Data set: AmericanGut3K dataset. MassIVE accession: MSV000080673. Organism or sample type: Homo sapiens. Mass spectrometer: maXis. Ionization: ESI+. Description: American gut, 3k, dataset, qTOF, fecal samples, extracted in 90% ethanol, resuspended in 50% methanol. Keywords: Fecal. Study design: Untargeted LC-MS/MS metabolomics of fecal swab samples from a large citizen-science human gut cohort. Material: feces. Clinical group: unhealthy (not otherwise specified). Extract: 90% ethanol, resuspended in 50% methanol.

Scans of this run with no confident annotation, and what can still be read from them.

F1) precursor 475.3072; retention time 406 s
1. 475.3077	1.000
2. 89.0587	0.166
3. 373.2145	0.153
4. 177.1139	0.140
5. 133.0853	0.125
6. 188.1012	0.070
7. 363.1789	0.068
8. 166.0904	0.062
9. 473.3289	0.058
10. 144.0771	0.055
Fragments with one fitting formula: 89.0587 C4H9O2+. Formula: undetermined. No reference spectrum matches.

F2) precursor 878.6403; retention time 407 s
1. 878.6420	1.000 C43H92NO16+ precursor
2. 133.0852	0.392
3. 89.0582	0.293
4. 861.6075	0.099 C43H89O16+ loss of NH3
5. 177.1119	0.096
6. 255.2283	0.053
7. 755.4340	0.045
8. 862.6069	0.044 C42H88NO16+ loss of CH4
9. 117.0909	0.039 C6H13O2+
10. 183.2113	0.038 C13H27+
Best ion formula, uncertain: C43H92NO16+.
Possible structures for C43H88O16 [M+NH4]+ (probability): 29% CCCCCCCCCCCCCOCCOCCOCCOCCOCCOCCOCCOCCOCCOCCOCCOCCOCCOCCOCCO; 71% other

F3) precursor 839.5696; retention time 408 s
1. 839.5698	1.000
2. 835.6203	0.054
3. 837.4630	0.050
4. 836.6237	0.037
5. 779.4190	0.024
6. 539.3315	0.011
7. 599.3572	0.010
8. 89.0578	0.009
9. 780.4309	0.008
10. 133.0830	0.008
Best ion formula, uncertain: C41H84NaO15+. Another ion of the same compound would help confirm this.

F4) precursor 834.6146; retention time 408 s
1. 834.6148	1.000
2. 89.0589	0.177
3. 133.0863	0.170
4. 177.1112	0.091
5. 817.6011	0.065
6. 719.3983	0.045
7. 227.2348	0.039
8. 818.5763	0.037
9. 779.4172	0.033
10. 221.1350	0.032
Best ion formula, uncertain: C41H88NO15+.

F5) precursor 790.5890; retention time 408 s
1. 790.5894	1.000 C39H84NO14+ precursor
2. 133.0853	0.356
3. 89.0586	0.309 C4H9O2+
4. 177.1125	0.112
5. 773.5582	0.094 C39H81O14+ loss of NH3
6. 221.1397	0.069 C13H19NO2+•
7. 271.2640	0.050 C17H35O2+
8. 774.5708	0.044
9. 117.0866	0.040
10. 788.5630	0.037
Ion C39H84NO14+, likely [M+NH4]+ of C39H80O14; structure open. Likely class: Organooxygen compounds.
Possible structures for C39H80O14 [M+NH4]+ (probability): 37% CCCCCCCCCCCCCOCCOCCOCCOCCOCCOCCOCCOCCOCCOCCOCCOCCOCCO; 6% CC(C)CCCCCCCCCCOCCOCCOCCOCCOCCOCCOCCOCCOCCOCCOCCOCCOCCO; 57% other

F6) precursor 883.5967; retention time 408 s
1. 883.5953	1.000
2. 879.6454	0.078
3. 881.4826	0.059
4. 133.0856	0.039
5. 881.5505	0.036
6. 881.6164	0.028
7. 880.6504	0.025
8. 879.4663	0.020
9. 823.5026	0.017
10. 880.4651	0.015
Best ion formula, uncertain: C43H88NaO16+. Another ion of the same compound would help confirm this.

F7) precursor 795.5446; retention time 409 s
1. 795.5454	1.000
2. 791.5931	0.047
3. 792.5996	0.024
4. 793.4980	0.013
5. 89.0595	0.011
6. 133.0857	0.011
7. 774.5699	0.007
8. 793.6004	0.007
Best ion formula, uncertain: C39H80NaO14+. Another ion of the same compound would help confirm this.

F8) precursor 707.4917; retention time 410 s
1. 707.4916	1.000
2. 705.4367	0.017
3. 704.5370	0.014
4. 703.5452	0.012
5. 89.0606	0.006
Best ion formula, uncertain: C35H72NaO12+. Another ion of the same compound would help confirm this.
